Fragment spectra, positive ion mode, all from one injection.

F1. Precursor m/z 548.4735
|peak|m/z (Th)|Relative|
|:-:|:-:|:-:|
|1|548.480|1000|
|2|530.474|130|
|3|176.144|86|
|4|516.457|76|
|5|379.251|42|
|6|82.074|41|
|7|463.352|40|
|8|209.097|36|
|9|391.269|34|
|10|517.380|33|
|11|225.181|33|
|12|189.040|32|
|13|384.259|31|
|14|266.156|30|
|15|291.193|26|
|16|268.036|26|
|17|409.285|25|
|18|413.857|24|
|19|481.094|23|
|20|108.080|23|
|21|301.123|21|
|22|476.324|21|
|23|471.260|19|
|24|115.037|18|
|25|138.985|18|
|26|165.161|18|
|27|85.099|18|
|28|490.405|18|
Not annotated. RT = 17.4 min

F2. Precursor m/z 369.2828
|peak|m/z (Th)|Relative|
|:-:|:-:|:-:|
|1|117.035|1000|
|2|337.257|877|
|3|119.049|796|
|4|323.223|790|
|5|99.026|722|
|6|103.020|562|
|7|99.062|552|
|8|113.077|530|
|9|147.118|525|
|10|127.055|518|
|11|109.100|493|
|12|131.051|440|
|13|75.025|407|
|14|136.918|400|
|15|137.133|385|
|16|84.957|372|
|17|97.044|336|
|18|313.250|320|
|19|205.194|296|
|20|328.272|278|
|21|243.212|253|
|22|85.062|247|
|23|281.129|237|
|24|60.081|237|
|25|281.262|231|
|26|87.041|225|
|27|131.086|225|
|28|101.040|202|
Losses from the precursor: CH4O to 337.257. RT = 17.4 min

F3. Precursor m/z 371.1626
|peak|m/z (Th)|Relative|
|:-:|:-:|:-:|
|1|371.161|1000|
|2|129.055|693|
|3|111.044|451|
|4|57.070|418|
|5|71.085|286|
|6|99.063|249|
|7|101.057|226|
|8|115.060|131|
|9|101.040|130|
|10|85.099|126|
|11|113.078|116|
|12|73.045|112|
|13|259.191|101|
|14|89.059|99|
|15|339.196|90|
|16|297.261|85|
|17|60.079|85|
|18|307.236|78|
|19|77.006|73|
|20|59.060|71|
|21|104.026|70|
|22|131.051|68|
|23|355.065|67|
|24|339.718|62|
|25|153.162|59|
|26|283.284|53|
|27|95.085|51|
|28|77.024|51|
No confident match or formula. RT = 17.4 min

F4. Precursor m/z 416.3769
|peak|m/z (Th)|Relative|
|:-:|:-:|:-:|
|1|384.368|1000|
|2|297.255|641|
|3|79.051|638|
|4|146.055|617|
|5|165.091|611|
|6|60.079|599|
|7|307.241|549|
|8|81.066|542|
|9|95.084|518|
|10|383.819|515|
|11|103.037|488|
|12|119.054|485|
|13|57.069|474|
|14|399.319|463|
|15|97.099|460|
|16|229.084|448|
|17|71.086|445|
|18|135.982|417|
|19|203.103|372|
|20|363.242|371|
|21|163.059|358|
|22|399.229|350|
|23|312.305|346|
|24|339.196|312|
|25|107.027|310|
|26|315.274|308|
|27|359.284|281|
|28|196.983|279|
No annotation. RT = 17.4 min

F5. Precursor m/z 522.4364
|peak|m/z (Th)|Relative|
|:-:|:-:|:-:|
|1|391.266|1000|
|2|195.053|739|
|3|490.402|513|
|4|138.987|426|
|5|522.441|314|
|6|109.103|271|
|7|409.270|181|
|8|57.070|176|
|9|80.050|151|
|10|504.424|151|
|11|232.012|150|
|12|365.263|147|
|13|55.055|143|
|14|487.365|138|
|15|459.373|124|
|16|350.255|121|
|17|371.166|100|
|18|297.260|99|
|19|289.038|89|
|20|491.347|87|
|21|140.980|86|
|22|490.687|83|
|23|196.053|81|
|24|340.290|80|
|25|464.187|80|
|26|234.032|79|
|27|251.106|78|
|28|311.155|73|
Losses from the precursor: H2O to 504.424. RT = 17.3 min

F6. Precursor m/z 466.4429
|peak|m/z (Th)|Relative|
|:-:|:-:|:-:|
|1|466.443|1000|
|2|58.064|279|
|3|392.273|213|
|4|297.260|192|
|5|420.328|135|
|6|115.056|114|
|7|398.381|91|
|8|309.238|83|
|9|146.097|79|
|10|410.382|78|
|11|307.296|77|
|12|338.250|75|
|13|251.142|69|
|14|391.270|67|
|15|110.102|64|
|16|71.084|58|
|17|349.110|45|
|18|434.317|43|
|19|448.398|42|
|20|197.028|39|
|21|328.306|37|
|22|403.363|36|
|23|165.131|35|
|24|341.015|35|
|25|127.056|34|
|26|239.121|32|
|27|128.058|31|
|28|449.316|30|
Losses from the precursor: C4H8 to 410.382, C5H8 to 398.381. RT = 17.5 min

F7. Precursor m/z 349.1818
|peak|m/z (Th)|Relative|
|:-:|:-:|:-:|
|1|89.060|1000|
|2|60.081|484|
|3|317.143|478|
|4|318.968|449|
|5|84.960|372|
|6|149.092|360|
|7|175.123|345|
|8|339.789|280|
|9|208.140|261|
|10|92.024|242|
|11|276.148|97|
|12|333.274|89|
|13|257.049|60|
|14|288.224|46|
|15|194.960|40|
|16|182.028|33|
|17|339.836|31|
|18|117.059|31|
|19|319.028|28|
Unknown. RT = 17.4 min

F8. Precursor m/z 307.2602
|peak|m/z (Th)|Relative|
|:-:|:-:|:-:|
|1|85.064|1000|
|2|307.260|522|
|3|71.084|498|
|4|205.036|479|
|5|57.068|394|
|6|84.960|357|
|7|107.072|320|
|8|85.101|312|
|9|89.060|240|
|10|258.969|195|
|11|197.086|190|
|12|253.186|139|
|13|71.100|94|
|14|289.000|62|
No annotation. RT = 17.5 min

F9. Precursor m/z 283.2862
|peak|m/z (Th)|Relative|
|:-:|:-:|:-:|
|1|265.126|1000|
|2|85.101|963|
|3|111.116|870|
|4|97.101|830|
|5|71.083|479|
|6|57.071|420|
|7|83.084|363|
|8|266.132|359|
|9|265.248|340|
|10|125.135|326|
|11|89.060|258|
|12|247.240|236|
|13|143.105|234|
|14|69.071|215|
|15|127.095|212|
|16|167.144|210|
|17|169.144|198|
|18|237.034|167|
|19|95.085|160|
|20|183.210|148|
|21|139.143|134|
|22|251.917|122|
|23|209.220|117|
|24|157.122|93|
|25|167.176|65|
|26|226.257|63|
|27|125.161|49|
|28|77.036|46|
No annotation. RT = 17.5 min

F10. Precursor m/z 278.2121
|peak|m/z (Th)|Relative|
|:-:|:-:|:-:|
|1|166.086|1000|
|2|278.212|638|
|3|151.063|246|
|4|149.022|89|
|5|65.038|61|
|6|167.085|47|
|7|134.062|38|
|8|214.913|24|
Fragment formulas: 166.086 C9H12NO2+, 65.038 C5H5+. [M+H]+ of C17H27NO2, probably 2-Ethylhexyl 4-(dimethylamino)benzoate, CCCCC(CC)COC(=O)c1ccc(N(C)C)cc1. RT = 17.5 min.
Ranked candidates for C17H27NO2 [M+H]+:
- 2-Ethylhexyl 4-(dimethylamino)benzoate, CCCCC(CC)COC(=O)c1ccc(N(C)C)cc1, p=0.81
- octyl 4-(dimethylamino)benzoate, CCCCCCCCOC(=O)c1ccc(N(C)C)cc1, p=0.08
- none of these, p=0.11

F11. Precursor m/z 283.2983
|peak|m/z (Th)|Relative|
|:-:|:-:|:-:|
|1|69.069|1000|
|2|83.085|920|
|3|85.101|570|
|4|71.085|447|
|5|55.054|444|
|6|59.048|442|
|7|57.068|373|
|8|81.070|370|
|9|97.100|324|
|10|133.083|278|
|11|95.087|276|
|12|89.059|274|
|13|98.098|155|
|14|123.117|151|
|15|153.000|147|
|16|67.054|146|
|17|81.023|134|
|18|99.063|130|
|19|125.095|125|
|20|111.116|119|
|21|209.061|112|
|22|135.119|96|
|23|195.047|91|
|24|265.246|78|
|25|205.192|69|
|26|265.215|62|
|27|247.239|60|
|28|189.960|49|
No annotation. RT = 17.4 min

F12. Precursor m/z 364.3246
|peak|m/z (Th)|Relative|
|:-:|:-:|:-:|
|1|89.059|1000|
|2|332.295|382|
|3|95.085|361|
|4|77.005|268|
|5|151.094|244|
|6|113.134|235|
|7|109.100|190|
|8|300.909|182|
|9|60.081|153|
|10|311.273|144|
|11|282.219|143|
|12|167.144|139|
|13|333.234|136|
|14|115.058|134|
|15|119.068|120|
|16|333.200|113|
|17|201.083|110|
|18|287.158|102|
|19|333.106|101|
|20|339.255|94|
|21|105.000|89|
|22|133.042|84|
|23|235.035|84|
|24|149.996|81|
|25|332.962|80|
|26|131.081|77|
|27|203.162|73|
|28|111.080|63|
Tentative formulas, best first: C23H42NO2+ 0.39. RT = 17.4 min

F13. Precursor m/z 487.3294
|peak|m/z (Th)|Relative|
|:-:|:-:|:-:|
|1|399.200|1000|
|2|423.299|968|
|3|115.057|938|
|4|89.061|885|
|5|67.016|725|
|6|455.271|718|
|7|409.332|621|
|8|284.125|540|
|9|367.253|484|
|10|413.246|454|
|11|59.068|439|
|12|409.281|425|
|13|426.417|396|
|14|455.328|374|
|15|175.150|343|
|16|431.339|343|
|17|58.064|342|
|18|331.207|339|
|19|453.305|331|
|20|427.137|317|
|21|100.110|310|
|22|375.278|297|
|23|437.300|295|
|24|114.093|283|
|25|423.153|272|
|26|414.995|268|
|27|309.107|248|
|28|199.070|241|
Losses from the precursor: C6H6 to 409.281. RT = 17.4 min

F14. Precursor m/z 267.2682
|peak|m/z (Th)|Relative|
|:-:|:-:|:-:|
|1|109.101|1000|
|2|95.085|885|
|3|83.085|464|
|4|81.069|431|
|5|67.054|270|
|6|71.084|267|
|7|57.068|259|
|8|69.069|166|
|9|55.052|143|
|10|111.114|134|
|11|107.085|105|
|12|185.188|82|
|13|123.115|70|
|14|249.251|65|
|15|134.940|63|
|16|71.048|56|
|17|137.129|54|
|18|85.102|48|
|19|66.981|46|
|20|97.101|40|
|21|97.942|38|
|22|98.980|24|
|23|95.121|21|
Peaks explained: 109.101 C8H13+, 95.085 C7H11+, 83.085 C6H11+, 81.069 C6H9+. Composition C18H35O+; not identified further. RT = 17.5 min

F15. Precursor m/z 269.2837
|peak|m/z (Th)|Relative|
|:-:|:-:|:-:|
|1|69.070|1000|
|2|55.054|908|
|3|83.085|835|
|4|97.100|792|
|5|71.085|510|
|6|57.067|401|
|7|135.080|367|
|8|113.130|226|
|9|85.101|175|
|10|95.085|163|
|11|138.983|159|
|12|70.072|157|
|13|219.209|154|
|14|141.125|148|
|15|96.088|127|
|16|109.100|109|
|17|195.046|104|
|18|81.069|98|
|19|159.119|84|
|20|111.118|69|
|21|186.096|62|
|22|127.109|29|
Fragment formulas: 97.100 C7H13+, 83.085 C6H11+, 69.070 C5H9+, 55.054 C4H7+. Tentatively the lipid FOH 18:1 (C18H36O, [M+H]+). RT = 17.3 min

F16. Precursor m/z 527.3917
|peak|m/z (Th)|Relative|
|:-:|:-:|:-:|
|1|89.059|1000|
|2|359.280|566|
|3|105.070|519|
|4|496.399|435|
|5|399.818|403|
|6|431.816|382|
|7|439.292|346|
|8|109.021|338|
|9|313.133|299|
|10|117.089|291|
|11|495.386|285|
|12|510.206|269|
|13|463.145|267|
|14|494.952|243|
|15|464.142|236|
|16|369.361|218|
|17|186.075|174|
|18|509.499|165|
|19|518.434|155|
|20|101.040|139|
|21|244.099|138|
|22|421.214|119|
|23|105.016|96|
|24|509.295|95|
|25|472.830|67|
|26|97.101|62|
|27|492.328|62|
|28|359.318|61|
Unassigned. RT = 17.4 min

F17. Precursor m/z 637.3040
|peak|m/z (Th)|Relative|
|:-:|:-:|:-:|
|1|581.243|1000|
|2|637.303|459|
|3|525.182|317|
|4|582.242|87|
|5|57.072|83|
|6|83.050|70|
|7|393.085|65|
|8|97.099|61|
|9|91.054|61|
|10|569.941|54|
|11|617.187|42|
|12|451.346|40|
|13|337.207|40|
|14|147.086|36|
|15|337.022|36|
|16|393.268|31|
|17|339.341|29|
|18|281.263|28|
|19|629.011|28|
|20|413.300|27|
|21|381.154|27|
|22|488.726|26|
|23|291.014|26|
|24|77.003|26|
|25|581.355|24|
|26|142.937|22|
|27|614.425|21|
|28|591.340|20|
Losses from the precursor: C4H8 to 581.243. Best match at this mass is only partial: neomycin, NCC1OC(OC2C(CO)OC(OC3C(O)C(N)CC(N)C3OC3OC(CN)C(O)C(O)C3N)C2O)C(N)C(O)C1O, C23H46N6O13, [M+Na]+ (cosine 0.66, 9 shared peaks). RT = 17.5 min

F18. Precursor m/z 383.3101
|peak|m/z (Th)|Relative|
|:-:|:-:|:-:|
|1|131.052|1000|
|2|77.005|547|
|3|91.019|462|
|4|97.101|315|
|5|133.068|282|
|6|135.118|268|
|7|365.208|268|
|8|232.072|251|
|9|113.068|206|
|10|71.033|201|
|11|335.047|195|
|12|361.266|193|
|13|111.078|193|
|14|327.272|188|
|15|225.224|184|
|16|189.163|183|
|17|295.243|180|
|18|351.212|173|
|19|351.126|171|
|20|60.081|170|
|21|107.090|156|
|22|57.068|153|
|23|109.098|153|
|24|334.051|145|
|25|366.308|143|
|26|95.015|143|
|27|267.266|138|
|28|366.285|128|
Losses from the precursor: NH3 to 366.285. RT = 17.5 min

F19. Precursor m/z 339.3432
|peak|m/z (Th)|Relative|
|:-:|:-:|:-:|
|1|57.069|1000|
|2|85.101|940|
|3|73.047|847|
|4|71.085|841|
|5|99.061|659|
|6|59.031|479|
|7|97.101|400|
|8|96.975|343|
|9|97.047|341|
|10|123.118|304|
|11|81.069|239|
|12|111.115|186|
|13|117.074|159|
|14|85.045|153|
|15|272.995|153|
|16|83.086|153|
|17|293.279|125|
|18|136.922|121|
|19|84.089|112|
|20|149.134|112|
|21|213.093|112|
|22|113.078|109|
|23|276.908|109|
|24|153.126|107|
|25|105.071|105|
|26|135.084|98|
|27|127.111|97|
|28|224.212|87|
Not annotated. RT = 17.4 min

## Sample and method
Acquired on: 6545 Q-TOF LC/MS
Run type: blank
Study: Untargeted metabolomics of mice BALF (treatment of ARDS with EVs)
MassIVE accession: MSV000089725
